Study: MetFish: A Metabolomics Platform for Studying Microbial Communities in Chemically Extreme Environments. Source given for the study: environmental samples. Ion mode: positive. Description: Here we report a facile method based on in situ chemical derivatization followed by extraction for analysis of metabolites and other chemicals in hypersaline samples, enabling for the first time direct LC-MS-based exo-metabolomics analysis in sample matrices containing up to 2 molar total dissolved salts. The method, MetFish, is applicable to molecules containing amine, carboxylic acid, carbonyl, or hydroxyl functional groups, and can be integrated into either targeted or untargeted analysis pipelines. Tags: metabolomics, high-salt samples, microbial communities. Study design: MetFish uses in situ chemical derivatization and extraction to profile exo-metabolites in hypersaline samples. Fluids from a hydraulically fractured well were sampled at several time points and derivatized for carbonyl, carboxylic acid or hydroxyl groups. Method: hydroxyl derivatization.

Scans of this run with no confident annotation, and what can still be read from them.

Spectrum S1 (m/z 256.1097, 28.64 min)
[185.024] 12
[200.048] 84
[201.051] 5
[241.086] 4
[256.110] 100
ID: Tentative composition C13H19ClNO2+. The call may need more than this one scan.
Ranked candidates for C13H18ClNO2 [M+H]+: 0.20 Radafaxine, CC1NC(C)(C)COC1(O)c1cccc(Cl)c1 | 0.03 hydroxybupropion, CC(NC(C)(C)CO)C(=O)c1cccc(Cl)c1 | 0.03 2-(4-chlorophenyl)-3,5,5-trimethylmorpholin-2-ol, CC1NC(C)(C)COC1(O)c1ccc(Cl)cc1 | 0.74 none of these
Peak formulas, by exact mass: 185.024 C8H8ClNO2+• | 200.048 C9H11ClNO2+ loss of C4H8 | 256.110 C13H19ClNO2+ (precursor)

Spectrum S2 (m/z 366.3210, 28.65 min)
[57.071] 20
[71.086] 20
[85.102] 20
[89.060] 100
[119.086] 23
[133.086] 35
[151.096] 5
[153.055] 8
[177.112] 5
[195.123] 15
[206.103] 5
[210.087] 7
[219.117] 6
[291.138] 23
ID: Tentatively 2-[2-[2-(2-undecoxyethoxy)ethoxy]ethoxy]ethanol, CCCCCCCCCCCOCCOCCOCCOCCO or a related isomer (C19H40O5, [M+NH4]+). Class: Organooxygen compounds.
Ranked candidates for C19H40O5 [M+NH4]+: 0.38 2-[2-[2-(2-undecoxyethoxy)ethoxy]ethoxy]ethanol, CCCCCCCCCCCOCCOCCOCCOCCO | 0.62 none of these
Peak formulas, by exact mass: 57.071 C4H9+ | 71.086 C5H11+ | 85.102 C6H13+ | 119.086 C9H11+ | 151.096 C6H15O4+ | 195.123 C8H19O5+

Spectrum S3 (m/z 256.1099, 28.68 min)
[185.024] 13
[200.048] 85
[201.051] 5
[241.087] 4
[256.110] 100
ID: Tentative composition C13H19ClNO2+. The call may need more than this one scan.
Ranked candidates for C13H18ClNO2 [M+H]+: 0.23 Radafaxine, CC1NC(C)(C)COC1(O)c1cccc(Cl)c1 | 0.04 hydroxybupropion, CC(NC(C)(C)CO)C(=O)c1cccc(Cl)c1 | 0.04 2-(4-chlorophenyl)-3,5,5-trimethylmorpholin-2-ol, CC1NC(C)(C)COC1(O)c1ccc(Cl)cc1 | 0.69 none of these
Peak formulas, by exact mass: 185.024 C8H8ClNO2+• | 200.048 C9H11ClNO2+ loss of C4H8 | 256.110 C13H19ClNO2+ (precursor)

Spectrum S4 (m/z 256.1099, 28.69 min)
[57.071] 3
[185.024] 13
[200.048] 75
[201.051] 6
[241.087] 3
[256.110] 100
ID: Tentative composition C13H19ClNO2+. The call may need more than this one scan.
Ranked candidates for C13H18ClNO2 [M+H]+: 0.23 Radafaxine, CC1NC(C)(C)COC1(O)c1cccc(Cl)c1 | 0.04 hydroxybupropion, CC(NC(C)(C)CO)C(=O)c1cccc(Cl)c1 | 0.04 2-(4-chlorophenyl)-3,5,5-trimethylmorpholin-2-ol, CC1NC(C)(C)COC1(O)c1ccc(Cl)cc1 | 0.69 none of these
Peak formulas, by exact mass: 57.071 C4H9+ | 185.024 C8H8ClNO2+• | 200.048 C9H11ClNO2+ loss of C4H8 | 256.110 C13H19ClNO2+ (precursor)

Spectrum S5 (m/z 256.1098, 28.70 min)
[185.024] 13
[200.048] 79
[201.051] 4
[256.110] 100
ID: Tentative composition C13H19ClNO2+. The call may need more than this one scan.
Ranked candidates for C13H18ClNO2 [M+H]+: 0.23 Radafaxine, CC1NC(C)(C)COC1(O)c1cccc(Cl)c1 | 0.04 hydroxybupropion, CC(NC(C)(C)CO)C(=O)c1cccc(Cl)c1 | 0.04 2-(4-chlorophenyl)-3,5,5-trimethylmorpholin-2-ol, CC1NC(C)(C)COC1(O)c1ccc(Cl)cc1 | 0.69 none of these
Peak formulas, by exact mass: 185.024 C8H8ClNO2+• | 200.048 C9H11ClNO2+ loss of C4H8 | 256.110 C13H19ClNO2+ (precursor)

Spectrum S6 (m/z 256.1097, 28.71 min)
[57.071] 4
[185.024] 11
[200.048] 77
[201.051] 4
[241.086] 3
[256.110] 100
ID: Tentative composition C13H19ClNO2+. The call may need more than this one scan.
Ranked candidates for C13H18ClNO2 [M+H]+: 0.20 Radafaxine, CC1NC(C)(C)COC1(O)c1cccc(Cl)c1 | 0.03 hydroxybupropion, CC(NC(C)(C)CO)C(=O)c1cccc(Cl)c1 | 0.03 2-(4-chlorophenyl)-3,5,5-trimethylmorpholin-2-ol, CC1NC(C)(C)COC1(O)c1ccc(Cl)cc1 | 0.74 none of these
Peak formulas, by exact mass: 57.071 C4H9+ | 185.024 C8H8ClNO2+• | 200.048 C9H11ClNO2+ loss of C4H8 | 256.110 C13H19ClNO2+ (precursor)

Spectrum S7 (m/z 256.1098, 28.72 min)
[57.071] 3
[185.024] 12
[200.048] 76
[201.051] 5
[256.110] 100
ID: Tentative composition C13H19ClNO2+. The call may need more than this one scan.
Ranked candidates for C13H18ClNO2 [M+H]+: 0.23 Radafaxine, CC1NC(C)(C)COC1(O)c1cccc(Cl)c1 | 0.04 hydroxybupropion, CC(NC(C)(C)CO)C(=O)c1cccc(Cl)c1 | 0.04 2-(4-chlorophenyl)-3,5,5-trimethylmorpholin-2-ol, CC1NC(C)(C)COC1(O)c1ccc(Cl)cc1 | 0.69 none of these
Peak formulas, by exact mass: 57.071 C4H9+ | 185.024 C8H8ClNO2+• | 200.048 C9H11ClNO2+ loss of C4H8 | 256.110 C13H19ClNO2+ (precursor)

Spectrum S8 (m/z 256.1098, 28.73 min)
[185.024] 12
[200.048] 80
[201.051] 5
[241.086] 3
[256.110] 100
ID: Tentative composition C13H19ClNO2+. The call may need more than this one scan.
Ranked candidates for C13H18ClNO2 [M+H]+: 0.23 Radafaxine, CC1NC(C)(C)COC1(O)c1cccc(Cl)c1 | 0.04 hydroxybupropion, CC(NC(C)(C)CO)C(=O)c1cccc(Cl)c1 | 0.04 2-(4-chlorophenyl)-3,5,5-trimethylmorpholin-2-ol, CC1NC(C)(C)COC1(O)c1ccc(Cl)cc1 | 0.69 none of these
Peak formulas, by exact mass: 185.024 C8H8ClNO2+• | 200.048 C9H11ClNO2+ loss of C4H8 | 256.110 C13H19ClNO2+ (precursor)
